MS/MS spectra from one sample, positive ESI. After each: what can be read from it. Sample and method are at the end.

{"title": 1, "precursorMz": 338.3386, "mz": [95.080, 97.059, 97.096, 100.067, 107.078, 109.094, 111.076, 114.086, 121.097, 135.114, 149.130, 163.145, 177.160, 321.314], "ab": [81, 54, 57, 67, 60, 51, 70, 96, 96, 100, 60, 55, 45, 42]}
Losses from the precursor: NH3 to 321.314. Formula: undetermined. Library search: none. Eluted at 8.2 min.

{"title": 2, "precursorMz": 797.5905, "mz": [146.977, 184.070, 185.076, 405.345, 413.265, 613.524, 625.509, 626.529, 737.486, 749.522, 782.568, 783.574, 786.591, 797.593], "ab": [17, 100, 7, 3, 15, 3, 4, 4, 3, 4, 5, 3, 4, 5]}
The ion is C45H83NO8P+. What was isolated is the M+1 isotope of that ion. Eluted at 8.3 min.

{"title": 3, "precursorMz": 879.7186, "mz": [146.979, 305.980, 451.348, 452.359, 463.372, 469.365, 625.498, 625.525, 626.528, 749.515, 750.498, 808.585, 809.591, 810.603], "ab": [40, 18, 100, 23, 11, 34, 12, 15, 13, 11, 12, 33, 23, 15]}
Tentative composition C58H96NaO4+. This scan alone may not settle the call. Some main peaks are unassigned, so the spectrum may be mixed. Eluted at 8.4 min.

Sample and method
Source given for the study: animalia
Acquired on: maXis
Preparation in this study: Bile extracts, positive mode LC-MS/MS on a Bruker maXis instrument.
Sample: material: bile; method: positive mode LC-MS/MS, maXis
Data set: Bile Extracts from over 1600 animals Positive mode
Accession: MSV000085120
